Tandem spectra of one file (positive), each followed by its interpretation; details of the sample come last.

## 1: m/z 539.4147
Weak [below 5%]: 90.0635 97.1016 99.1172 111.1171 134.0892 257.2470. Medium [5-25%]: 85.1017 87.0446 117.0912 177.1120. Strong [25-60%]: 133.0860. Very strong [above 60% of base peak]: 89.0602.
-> [M+H]+ of C28H58O9; probably Octaethylene glycol monododecyl ether, CCCCCCCCCCCCOCCOCCOCCOCCOCCOCCOCCOCCO or a near isomer. Observed at 331 s.
Assigned peaks: 177.1120 C8H17O4+; 133.0860 C6H13O3+; 117.0912 C6H13O2+; 89.0602 C4H9O2+; 87.0446 C4H7O2+; 85.1017 C6H13+
Structure candidates for C28H58O9 [M+H]+, most likely first: Octaethylene glycol monododecyl ether, CCCCCCCCCCCCOCCOCCOCCOCCOCCOCCOCCOCCO: 0.76; something else: 0.24

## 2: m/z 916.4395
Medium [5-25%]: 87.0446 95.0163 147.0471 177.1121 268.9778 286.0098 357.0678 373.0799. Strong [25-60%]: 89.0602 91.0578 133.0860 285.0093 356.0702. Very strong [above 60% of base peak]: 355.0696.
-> Low-mass fragments fit 133.0860 C6H13O3+, 89.0602 C4H9O2+, 87.0446 C4H7O2+. No formula scored well. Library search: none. Observed at 345 s.

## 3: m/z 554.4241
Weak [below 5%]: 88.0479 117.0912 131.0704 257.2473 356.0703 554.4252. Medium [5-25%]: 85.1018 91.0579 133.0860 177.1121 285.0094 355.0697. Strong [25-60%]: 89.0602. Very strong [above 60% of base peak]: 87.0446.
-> Likely formula C28H56O9 ([M+NH4]+, ion C28H60NO9+). Observed at 342 s.
Assigned peaks: 554.4252 C28H60NO9+ (precursor); 177.1121 C8H17O4+; 133.0860 C6H13O3+; 89.0602 C4H9O2+; 87.0446 C4H7O2+; 85.1018 C6H13+
Structure candidates for C28H56O9 [M+NH4]+, most likely first: CCCCCCCCCCCCOCCOCCOCCOCCOCCOCCOCCOC(C)=O: 0.38; something else: 0.62

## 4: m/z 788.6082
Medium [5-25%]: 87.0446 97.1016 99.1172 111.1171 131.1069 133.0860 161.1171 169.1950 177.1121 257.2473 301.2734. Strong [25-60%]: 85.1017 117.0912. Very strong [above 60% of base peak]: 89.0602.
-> Tentatively CCCCCCCCCCCCCCCCOCCOCCOCCOCCOCCOCCOCCOCCOCCOCCOCCOCCO or a related isomer (C40H82O13, [M+NH4]+). Likely class: Organooxygen compounds. Observed at 347 s.
Assigned peaks: 301.2734 C18H37O3+; 257.2473 C16H33O2+; 177.1121 C8H17O4+; 169.1950 C12H25+; 161.1171 C8H17O3+; 133.0860 C6H13O3+; 131.1069 C7H15O2+; 117.0912 C6H13O2+; 111.1171 C8H15+; 99.1172 C7H15+; 97.1016 C7H13+; 89.0602 C4H9O2+; 87.0446 C4H7O2+; 85.1017 C6H13+
Structure candidates for C40H82O13 [M+NH4]+, most likely first: CCCCCCCCCCCCCCCCOCCOCCOCCOCCOCCOCCOCCOCCOCCOCCOCCOCCO: 0.38; CCCCCCCCC(CCCCCC)COCCOCCOCCOCCOCCOCCOCCOCCOCCOCCOCCOCCO: 0.05; CCCCCCCCCCCCC(CC)COCCOCCOCCOCCOCCOCCOCCOCCOCCOCCOCCOCCO: 0.04; something else: 0.53

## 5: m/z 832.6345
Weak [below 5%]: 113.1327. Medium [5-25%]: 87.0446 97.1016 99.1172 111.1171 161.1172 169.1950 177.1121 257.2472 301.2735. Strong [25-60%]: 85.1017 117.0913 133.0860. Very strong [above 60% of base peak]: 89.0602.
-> Tentatively CCCCCCCCCCCCCCCCOCCOCCOCCOCCOCCOCCOCCOCCOCCOCCOCCOCCOCCO or a related isomer (C42H86O14, [M+NH4]+). Likely class: Organooxygen compounds. Observed at 346 s.
Assigned peaks: 301.2735 C18H37O3+; 257.2472 C16H33O2+; 177.1121 C8H17O4+; 169.1950 C12H25+; 161.1172 C8H17O3+; 133.0860 C6H13O3+; 117.0913 C6H13O2+; 113.1327 C8H17+; 111.1171 C8H15+; 99.1172 C7H15+; 97.1016 C7H13+; 89.0602 C4H9O2+; 87.0446 C4H7O2+; 85.1017 C6H13+

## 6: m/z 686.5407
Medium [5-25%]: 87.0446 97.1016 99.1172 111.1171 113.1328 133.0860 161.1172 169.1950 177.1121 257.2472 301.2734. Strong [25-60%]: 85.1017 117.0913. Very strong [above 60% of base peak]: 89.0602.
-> Tentatively CCCCCCCCCCCCCCCOCCOCCOCCOCCOCCOCCOCCOCCOCCOCCO or a related isomer (C35H72O11, [M+NH4]+). Observed at 344 s.
Assigned peaks: 301.2734 C18H37O3+; 257.2472 C16H33O2+; 177.1121 C8H17O4+; 169.1950 C12H25+; 161.1172 C8H17O3+; 133.0860 C6H13O3+; 117.0913 C6H13O2+; 113.1328 C8H17+; 111.1171 C8H15+; 99.1172 C7H15+; 97.1016 C7H13+; 89.0602 C4H9O2+; 87.0446 C4H7O2+; 85.1017 C6H13+

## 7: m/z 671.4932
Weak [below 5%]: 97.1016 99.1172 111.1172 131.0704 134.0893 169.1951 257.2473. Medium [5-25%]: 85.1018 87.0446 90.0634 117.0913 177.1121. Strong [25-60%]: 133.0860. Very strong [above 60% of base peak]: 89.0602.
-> Ion formula probably C34H71O12+. Likely class: Organooxygen compounds. Observed at 329 s.
Assigned peaks: 177.1121 C8H17O4+; 133.0860 C6H13O3+; 117.0913 C6H13O2+; 89.0602 C4H9O2+; 87.0446 C4H7O2+; 85.1018 C6H13+

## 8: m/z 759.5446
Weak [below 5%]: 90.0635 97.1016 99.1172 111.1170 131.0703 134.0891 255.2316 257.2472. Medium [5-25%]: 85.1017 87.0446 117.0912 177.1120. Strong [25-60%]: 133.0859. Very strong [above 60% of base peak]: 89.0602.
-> Ion formula probably C38H79O14+. Observed at 328 s.
Assigned peaks: 177.1120 C8H17O4+; 133.0859 C6H13O3+; 117.0912 C6H13O2+; 89.0602 C4H9O2+; 87.0446 C4H7O2+; 85.1017 C6H13+

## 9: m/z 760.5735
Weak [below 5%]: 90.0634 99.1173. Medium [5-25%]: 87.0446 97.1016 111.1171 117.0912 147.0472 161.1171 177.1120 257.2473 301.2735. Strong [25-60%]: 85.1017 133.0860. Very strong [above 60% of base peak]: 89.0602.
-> Tentatively CCCCCCCCCCCCCCOCCOCCOCCOCCOCCOCCOCCOCCOCCOCCOCCOCCO or a related isomer (C38H78O13, [M+NH4]+). Observed at 337 s.
Assigned peaks: 301.2735 C18H37O3+; 257.2473 C16H33O2+; 177.1120 C8H17O4+; 161.1171 C8H17O3+; 133.0860 C6H13O3+; 117.0912 C6H13O2+; 111.1171 C8H15+; 99.1173 C7H15+; 97.1016 C7H13+; 89.0602 C4H9O2+; 87.0446 C4H7O2+; 85.1017 C6H13+

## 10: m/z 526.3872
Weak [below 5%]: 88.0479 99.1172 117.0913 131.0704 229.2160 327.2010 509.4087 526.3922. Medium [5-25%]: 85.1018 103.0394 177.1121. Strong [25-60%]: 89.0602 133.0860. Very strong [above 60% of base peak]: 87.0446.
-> Low-mass fragments fit 133.0860 C6H13O3+, 103.0394 C4H7O3+, 89.0602 C4H9O2+, 87.0446 C4H7O2+, 85.1018 C6H13+. Candidate ion formulas, none certain: C26H57NO7P+ (84% of fragment height). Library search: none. Observed at 329 s.

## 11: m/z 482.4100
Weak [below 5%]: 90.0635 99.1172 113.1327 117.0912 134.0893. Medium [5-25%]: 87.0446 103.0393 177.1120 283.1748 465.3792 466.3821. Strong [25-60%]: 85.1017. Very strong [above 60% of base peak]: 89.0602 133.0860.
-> Low-mass fragments fit 133.0860 C6H13O3+, 103.0393 C4H7O3+, 89.0602 C4H9O2+, 87.0446 C4H7O2+, 85.1017 C6H13+. No formula scored well. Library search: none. Observed at 332 s.

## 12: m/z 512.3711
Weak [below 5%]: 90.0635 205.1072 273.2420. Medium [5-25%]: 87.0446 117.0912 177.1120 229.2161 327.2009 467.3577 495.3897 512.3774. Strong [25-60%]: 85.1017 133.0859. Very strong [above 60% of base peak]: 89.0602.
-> Low-mass fragments fit 133.0859 C6H13O3+, 117.0912 C6H13O2+, 89.0602 C4H9O2+, 87.0446 C4H7O2+, 85.1017 C6H13+. Candidate ion formulas, none certain: C25H55NO7P+ (80% of fragment height). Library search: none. Observed at 328 s.

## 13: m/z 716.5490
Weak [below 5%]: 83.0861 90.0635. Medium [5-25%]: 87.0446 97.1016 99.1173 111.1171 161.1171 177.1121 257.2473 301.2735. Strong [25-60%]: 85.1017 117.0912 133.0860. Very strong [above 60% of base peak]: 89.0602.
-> Tentatively CCCCCCCCCCCCCCOCCOCCOCCOCCOCCOCCOCCOCCOCCOCCOCCO or a related isomer (C36H74O12, [M+NH4]+). Likely class: Organooxygen compounds. Observed at 338 s.
Assigned peaks: 301.2735 C18H37O3+; 257.2473 C16H33O2+; 177.1121 C8H17O4+; 161.1171 C8H17O3+; 133.0860 C6H13O3+; 117.0912 C6H13O2+; 111.1171 C8H15+; 99.1173 C7H15+; 97.1016 C7H13+; 89.0602 C4H9O2+; 87.0446 C4H7O2+; 85.1017 C6H13+; 83.0861 C6H11+
Structure candidates for C36H74O12 [M+NH4]+, most likely first: CCCCCCCCCCCCCCOCCOCCOCCOCCOCCOCCOCCOCCOCCOCCOCCO: 0.66; something else: 0.34

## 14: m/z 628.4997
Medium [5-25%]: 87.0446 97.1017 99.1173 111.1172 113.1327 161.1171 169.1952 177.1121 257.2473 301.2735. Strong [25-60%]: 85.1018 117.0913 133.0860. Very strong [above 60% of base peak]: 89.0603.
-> Tentatively CCCCCCCCCCCCCCOCCOCCOCCOCCOCCOCCOCCOCCOCCO or a related isomer (C32H66O10, [M+NH4]+). Likely class: Organooxygen compounds. Observed at 341 s.
Assigned peaks: 301.2735 C18H37O3+; 257.2473 C16H33O2+; 177.1121 C8H17O4+; 169.1952 C12H25+; 161.1171 C8H17O3+; 133.0860 C6H13O3+; 117.0913 C6H13O2+; 113.1327 C8H17+; 111.1172 C8H15+; 99.1173 C7H15+; 97.1017 C7H13+; 89.0603 C4H9O2+; 87.0446 C4H7O2+; 85.1018 C6H13+

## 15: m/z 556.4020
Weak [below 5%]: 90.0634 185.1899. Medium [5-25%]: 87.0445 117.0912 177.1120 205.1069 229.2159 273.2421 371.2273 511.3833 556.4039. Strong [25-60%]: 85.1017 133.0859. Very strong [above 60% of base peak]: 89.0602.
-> Low-mass fragments fit 133.0859 C6H13O3+, 117.0912 C6H13O2+, 89.0602 C4H9O2+, 87.0445 C4H7O2+, 85.1017 C6H13+. No formula scored well. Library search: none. Observed at 327 s.

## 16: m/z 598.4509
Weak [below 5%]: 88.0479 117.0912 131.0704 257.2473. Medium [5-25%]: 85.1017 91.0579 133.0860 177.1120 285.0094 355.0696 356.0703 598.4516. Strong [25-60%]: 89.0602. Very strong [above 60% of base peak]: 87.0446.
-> Tentatively CCCCCCCCCCCCOCCOCCOCCOCCOCCOCCOCCOCCOC(C)=O or a related isomer (C30H60O10, [M+NH4]+). Observed at 342 s.
Assigned peaks: 598.4516 C30H64NO10+ (precursor); 177.1120 C8H17O4+; 133.0860 C6H13O3+; 117.0912 C6H13O2+; 89.0602 C4H9O2+; 87.0446 C4H7O2+; 85.1017 C6H13+
Structure candidates for C30H60O10 [M+NH4]+, most likely first: CCCCCCCCCCCCOCCOCCOCCOCCOCCOCCOCCOCCOC(C)=O: 0.51; CCCCCCCCCCCCOC=COCCOCCOCCOCCOCCOCCOCCOCCO (in silico): 0.03; something else: 0.46

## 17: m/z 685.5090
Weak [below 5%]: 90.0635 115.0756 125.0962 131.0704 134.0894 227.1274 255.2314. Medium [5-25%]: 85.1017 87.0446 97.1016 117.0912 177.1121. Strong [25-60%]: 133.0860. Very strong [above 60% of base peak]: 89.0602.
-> Ion formula probably C35H73O12+. Another ion of the same compound would help confirm this. Observed at 334 s.
Assigned peaks: 227.1274 C12H19O4+; 177.1121 C8H17O4+; 133.0860 C6H13O3+; 117.0912 C6H13O2+; 115.0756 C6H11O2+; 97.1016 C7H13+; 89.0602 C4H9O2+; 87.0446 C4H7O2+; 85.1017 C6H13+

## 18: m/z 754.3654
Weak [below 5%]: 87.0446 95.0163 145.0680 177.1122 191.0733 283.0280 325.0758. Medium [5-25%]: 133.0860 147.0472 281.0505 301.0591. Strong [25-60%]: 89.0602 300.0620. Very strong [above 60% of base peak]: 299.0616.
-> Likely siloxane background ion. Observed at 334 s.

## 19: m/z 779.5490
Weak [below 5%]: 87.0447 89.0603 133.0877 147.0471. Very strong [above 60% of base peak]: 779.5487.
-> Tentatively CCCCCCCCCCCCCOCCCCOCCOCCOCCOCCOCCOCCOCCOCCOCCOCCOCCO or a related isomer (C39H80O13, [M+Na]+). Another ion of the same compound would help confirm this. Observed at 342 s.
Assigned peaks: 779.5487 C39H80NaO13+ (precursor); 89.0603 C4H9O2+; 87.0447 C4H7O2+

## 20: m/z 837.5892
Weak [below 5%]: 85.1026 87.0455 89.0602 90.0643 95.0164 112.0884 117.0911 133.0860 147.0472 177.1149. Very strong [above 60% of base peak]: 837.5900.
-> Tentatively CCCCCCCCCCCCCCCCOCCOCCOCCOCCOCCOCCOCCOCCOCCOCCOCCOCCOCCO or a related isomer (C42H86O14, [M+Na]+). Likely class: Organooxygen compounds. Another ion of the same compound would help confirm this. Observed at 347 s.
Assigned peaks: 837.5900 C42H86NaO14+ (precursor); 133.0860 C6H13O3+; 117.0911 C6H13O2+; 89.0602 C4H9O2+

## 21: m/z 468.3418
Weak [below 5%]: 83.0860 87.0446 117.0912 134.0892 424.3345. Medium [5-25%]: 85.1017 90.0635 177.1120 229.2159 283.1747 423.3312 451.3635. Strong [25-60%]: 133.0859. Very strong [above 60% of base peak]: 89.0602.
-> Low-mass fragments fit 133.0859 C6H13O3+, 89.0602 C4H9O2+, 85.1017 C6H13+. No formula scored well. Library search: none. Observed at 328 s.

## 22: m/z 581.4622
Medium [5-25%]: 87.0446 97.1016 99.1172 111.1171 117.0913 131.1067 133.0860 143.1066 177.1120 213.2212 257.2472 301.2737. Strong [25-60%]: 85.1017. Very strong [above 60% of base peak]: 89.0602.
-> Likely formula C31H64O9 ([M+H]+, ion C31H65O9+). Observed at 346 s.
Assigned peaks: 301.2737 C18H37O3+; 257.2472 C16H33O2+; 213.2212 C14H29O+; 143.1066 C8H15O2+; 131.1067 C7H15O2+; 117.0913 C6H13O2+; 111.1171 C8H15+; 99.1172 C7H15+; 97.1016 C7H13+; 87.0446 C4H7O2+; 85.1017 C6H13+
Structure candidates for C31H64O9 [M+H]+, most likely first: CCCCCCCCCCCCOCCOCCOCCOCCOCCOCCOCCOCCOC(C)C: 0.30; something else: 0.70

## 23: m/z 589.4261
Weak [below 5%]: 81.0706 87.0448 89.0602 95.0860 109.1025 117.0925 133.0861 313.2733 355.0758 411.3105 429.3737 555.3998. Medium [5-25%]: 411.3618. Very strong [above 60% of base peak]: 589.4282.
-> Low-mass fragments fit 133.0861 C6H13O3+, 95.0860 C7H11+, 89.0602 C4H9O2+, 87.0448 C4H7O2+, 81.0706 C6H9+. No formula scored well. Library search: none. Observed at 347 s.

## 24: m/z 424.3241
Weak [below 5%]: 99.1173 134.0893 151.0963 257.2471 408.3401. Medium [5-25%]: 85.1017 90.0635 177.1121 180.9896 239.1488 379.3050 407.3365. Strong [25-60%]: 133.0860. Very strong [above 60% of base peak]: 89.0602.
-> Ion formula probably C21H46NO7+. Observed at 330 s.
Assigned peaks: 379.3050 C20H43O6+ (CH3NO lost); 239.1488 C10H23O6+; 177.1121 C8H17O4+; 133.0860 C6H13O3+; 89.0602 C4H9O2+; 85.1017 C6H13+
Structure candidates for C21H42O7 [M+NH4]+, most likely first: CCCCCCCCCCOCCOCCOCCOCCOCCOC=O (in silico): 0.13; something else: 0.87

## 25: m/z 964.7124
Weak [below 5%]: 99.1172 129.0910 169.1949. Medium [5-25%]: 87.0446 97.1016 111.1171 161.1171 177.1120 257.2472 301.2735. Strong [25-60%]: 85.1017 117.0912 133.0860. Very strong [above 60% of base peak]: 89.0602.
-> Tentatively CCCCCCCCCCCCCCCCOCCOCCOCCOCCOCCOCCOCCOCCOCCOCCOCCOCCOCCOCCOCCOCCO or a related isomer (C48H98O17, [M+NH4]+). Observed at 343 s.
Assigned peaks: 301.2735 C18H37O3+; 257.2472 C16H33O2+; 177.1120 C8H17O4+; 169.1949 C12H25+; 161.1171 C8H17O3+; 133.0860 C6H13O3+; 129.0910 C7H13O2+; 117.0912 C6H13O2+; 111.1171 C8H15+; 99.1172 C7H15+; 97.1016 C7H13+; 89.0602 C4H9O2+; 87.0446 C4H7O2+; 85.1017 C6H13+
Structure candidates for C48H98O17 [M+NH4]+, most likely first: CCCCCCCCCCCCCCCCOCCOCCOCCOCCOCCOCCOCCOCCOCCOCCOCCOCCOCCOCCOCCOCCO: 0.58; something else: 0.42

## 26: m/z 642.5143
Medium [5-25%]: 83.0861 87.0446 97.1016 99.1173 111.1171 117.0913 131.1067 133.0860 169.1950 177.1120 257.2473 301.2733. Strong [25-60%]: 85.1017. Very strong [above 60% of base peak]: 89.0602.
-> Likely formula C33H68O10 ([M+NH4]+, ion C33H72NO10+). Observed at 345 s.
Assigned peaks: 301.2733 C18H37O3+; 257.2473 C16H33O2+; 177.1120 C8H17O4+; 169.1950 C12H25+; 133.0860 C6H13O3+; 131.1067 C7H15O2+; 117.0913 C6H13O2+; 111.1171 C8H15+; 99.1173 C7H15+; 97.1016 C7H13+; 89.0602 C4H9O2+; 87.0446 C4H7O2+; 85.1017 C6H13+; 83.0861 C6H11+
Structure candidates for C33H68O10 [M+NH4]+, most likely first: CCCCCCCCCCCCOCCOCCOCCOCCOCCOCCOCCOCCOCCOC(C)C: 0.17; something else: 0.83

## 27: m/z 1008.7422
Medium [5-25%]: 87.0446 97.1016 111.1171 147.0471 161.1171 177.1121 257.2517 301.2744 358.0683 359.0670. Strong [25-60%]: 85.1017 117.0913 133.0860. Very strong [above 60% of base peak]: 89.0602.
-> Tentatively CCCCCCCCCCCCCCCCOCCOCCOCCOCCOCCOCCOCCOCCOCCOCCOCCOCCOCCOCCOCCOCCOCCO or a related isomer (C50H102O18, [M+NH4]+). Observed at 344 s.
Assigned peaks: 301.2744 C18H37O3+; 177.1121 C8H17O4+; 161.1171 C8H17O3+; 133.0860 C6H13O3+; 117.0913 C6H13O2+; 111.1171 C8H15+; 97.1016 C7H13+; 89.0602 C4H9O2+; 87.0446 C4H7O2+; 85.1017 C6H13+
Structure candidates for C50H102O18 [M+NH4]+, most likely first: CCCCCCCCCCCCCCCCOCCOCCOCCOCCOCCOCCOCCOCCOCCOCCOCCOCCOCCOCCOCCOCCOCCO: 0.54; something else: 0.46

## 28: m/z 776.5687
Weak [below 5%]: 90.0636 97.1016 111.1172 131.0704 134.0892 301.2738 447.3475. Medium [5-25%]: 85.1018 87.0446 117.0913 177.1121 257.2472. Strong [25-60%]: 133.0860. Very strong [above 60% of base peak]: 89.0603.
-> Ion formula probably C38H82NO14+. Observed at 333 s.
Assigned peaks: 257.2472 C16H33O2+; 177.1121 C8H17O4+; 133.0860 C6H13O3+; 131.0704 C6H11O3+; 117.0913 C6H13O2+; 97.1016 C7H13+; 89.0603 C4H9O2+; 87.0446 C4H7O2+; 85.1018 C6H13+
Structure candidates for C38H78O14 [M+NH4]+, most likely first: CCCCCCCCCCCCOCCOCCOCCOCCOCCOCCOCCOCCOCCOCCOCCOCCOCCO: 0.42; something else: 0.58

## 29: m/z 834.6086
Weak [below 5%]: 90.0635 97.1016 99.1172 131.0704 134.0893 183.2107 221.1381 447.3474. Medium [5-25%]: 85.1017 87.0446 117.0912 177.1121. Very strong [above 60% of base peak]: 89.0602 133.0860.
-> Ion formula probably C48H84NO10+. The call may need more than this one scan. Observed at 331 s.
Assigned peaks: 131.0704 C6H11O3+; 117.0912 C6H13O2+; 87.0446 C4H7O2+; 85.1017 C6H13+

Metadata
Listed for the study as a whole: Homo sapiens, environmental samples
Mass spectrometer: Orbitrap (Q-Exactive)
Study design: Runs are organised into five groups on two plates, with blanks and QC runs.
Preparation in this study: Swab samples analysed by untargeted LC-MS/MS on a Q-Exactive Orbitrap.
Material: swab
